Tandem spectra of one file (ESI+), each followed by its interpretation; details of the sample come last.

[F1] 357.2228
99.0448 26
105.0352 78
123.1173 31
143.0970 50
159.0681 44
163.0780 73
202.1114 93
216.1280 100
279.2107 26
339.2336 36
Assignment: By mass alone: 123.1173 C9H15+, 99.0448 C5H7O2+. Eluted at 3.5 min.

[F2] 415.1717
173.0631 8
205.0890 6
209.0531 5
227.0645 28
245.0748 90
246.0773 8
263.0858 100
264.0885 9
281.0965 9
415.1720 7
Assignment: Ranked ion formulas (unconfirmed): C22H27N2O4S+ 0.40. Eluted at 3.5 min.

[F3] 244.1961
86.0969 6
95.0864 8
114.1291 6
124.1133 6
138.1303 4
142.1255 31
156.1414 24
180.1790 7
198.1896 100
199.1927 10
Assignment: Mass differences fit CH2O2 to 198.1896. Eluted at 3.6 min.

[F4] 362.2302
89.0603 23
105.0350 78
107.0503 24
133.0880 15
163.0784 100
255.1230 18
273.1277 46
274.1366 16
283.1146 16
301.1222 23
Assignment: By mass alone: 107.0503 C7H7O+, 89.0603 C4H9O2+. Eluted at 3.6 min.

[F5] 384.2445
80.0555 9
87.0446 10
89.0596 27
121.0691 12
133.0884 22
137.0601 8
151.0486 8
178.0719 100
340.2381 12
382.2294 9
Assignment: By mass alone: 89.0596 C4H9O2+, 87.0446 C4H7O2+. Eluted at 3.7 min.

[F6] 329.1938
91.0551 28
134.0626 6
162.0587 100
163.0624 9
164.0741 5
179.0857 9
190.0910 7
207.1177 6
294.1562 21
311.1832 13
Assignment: Mass differences fit H2O to 311.1832, H2O + NH3 to 294.1562. By mass alone: 91.0551 C7H7+. Eluted at 3.7 min.

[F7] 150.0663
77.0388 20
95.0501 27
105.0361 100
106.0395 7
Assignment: C7H8N3O+; most likely C7H7N3O as [M+H]+. No structure assigned. Much of the strong signal is not assigned to this ion. Eluted at 3.7 min.

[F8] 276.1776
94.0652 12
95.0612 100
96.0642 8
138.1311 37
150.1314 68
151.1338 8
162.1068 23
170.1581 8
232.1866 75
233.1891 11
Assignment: Mass differences fit CO2 to 232.1866. By mass alone: 94.0652 C6H8N+. Eluted at 3.8 min.

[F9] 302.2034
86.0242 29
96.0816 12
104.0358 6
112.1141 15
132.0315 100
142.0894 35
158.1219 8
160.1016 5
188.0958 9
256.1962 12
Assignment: Mass differences fit CH2O2 to 256.1962. By mass alone: 96.0816 C6H10N+, 86.0242 C3H4NO2+. Eluted at 3.8 min.

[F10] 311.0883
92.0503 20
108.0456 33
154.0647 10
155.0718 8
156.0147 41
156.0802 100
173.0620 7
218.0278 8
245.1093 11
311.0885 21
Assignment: By mass alone: 108.0456 C6H6NO+, 92.0503 C6H6N+. Eluted at 3.9 min.

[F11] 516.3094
126.0235 66
133.1044 21
145.1044 18
159.1193 20
199.1539 25
208.0697 30
335.2446 21
337.2621 45 C20H35NO3+•
462.2776 100 C26H41NO4P+ loss of 3 H2O
463.2805 35
Assignment: Tentative composition C26H47NO7P+. Class: Steroids and steroid derivatives. Eluted at 3.9 min.
Ranked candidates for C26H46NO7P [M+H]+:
N-(2-phosphonoethyl)cholamide, CC(CCC(=O)NCCP(=O)(O)O)C1CCC2C3C(O)CC4CC(O)CCC4(C)C3CC(O)C12C (0.40)
CCP(=O)(O)ONC(=O)CCC(C)C1CCC2C3C(O)CC4CC(O)CCC4(C)C3CC(O)C12C (0.05)
something else (0.55)

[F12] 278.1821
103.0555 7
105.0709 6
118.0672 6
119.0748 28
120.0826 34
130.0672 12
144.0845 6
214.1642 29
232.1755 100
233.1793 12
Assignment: Mass differences fit CH2O2 to 232.1755, CH2O2 + H2O to 214.1642. Eluted at 3.9 min.

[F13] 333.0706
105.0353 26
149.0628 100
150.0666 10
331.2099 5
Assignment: Ranked ion formulas (unconfirmed): C11H17N4O4S2+ 0.09. Eluted at 3.9 min.

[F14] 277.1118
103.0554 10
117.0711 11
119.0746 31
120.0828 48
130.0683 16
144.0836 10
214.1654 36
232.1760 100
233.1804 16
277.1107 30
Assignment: By mass alone: 117.0711 C9H9+, 103.0554 C8H7+. Eluted at 3.9 min.

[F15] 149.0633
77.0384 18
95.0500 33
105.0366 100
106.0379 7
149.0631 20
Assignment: Ranked ion formulas (unconfirmed): C6H13O2S+ 0.61. The first would be C6H12O2S as [M+H]+. Under C6H13O2S+: fragment formulas: 105.0366 C4H9OS+, 95.0500 C6H7O+, 77.0384 C6H5+. Eluted at 4.0 min.

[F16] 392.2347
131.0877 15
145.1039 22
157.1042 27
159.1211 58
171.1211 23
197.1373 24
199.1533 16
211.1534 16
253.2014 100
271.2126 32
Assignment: Not annotated. Eluted at 4.1 min.

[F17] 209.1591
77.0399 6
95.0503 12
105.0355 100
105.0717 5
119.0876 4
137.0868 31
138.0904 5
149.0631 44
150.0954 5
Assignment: Unknown. Eluted at 4.1 min.

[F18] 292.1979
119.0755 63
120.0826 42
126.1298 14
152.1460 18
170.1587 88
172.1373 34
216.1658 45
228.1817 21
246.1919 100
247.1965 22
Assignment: Mass differences fit CH2O2 to 246.1919, CH2O2 + H2O to 228.1817. Eluted at 4.1 min.

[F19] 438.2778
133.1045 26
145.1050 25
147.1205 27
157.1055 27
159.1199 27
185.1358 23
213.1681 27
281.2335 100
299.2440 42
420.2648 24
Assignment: Mass differences fit H2O to 420.2648. Eluted at 4.1 min.

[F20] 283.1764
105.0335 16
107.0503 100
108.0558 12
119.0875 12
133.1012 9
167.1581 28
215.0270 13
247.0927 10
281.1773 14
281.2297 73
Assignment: By mass alone: 133.1012 C10H13+. Eluted at 4.2 min.

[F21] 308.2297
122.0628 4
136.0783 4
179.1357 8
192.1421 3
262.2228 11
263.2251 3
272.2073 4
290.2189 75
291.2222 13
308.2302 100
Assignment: Mass differences fit H2O to 290.2189, CH2O2 to 262.2228. Eluted at 4.2 min.

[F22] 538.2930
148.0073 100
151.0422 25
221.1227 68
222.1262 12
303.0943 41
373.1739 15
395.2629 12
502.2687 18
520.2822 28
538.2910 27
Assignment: Mass differences fit H2O to 520.2822, 2 H2O to 502.2687. Eluted at 4.3 min.

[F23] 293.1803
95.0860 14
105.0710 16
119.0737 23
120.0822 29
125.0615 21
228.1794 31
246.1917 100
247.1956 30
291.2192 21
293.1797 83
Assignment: By mass alone: 120.0822 C8H10N+, 105.0710 C8H9+, 95.0860 C7H11+. Eluted at 4.3 min.

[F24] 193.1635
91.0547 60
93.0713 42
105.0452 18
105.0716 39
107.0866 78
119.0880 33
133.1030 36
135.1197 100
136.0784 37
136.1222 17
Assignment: Unknown. Eluted at 4.4 min.

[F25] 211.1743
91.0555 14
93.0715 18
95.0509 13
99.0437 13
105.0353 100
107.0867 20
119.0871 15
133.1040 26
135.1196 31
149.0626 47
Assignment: No annotation. Eluted at 4.4 min.

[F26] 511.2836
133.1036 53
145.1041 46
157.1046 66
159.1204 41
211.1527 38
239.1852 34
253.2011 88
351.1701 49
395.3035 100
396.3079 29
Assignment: Unknown. Eluted at 4.5 min.

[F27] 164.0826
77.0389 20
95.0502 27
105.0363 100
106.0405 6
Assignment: Tentative composition C8H10N3O+. Much of the strong signal is not assigned to this ion. Eluted at 4.5 min.

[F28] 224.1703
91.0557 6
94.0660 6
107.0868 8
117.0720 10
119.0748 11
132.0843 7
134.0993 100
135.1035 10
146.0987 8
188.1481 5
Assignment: No annotation. Eluted at 4.5 min.

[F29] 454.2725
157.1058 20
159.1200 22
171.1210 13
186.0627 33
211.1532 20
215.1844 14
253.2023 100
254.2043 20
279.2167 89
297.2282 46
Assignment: No annotation. Eluted at 4.6 min.

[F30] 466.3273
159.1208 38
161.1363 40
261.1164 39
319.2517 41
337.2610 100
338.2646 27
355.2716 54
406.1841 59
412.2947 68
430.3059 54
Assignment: Mass differences fit 2 H2O to 430.3059, 3 H2O to 412.2947. Eluted at 4.6 min.

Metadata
Species: Homo sapiens
Instrument: maXis
Preparation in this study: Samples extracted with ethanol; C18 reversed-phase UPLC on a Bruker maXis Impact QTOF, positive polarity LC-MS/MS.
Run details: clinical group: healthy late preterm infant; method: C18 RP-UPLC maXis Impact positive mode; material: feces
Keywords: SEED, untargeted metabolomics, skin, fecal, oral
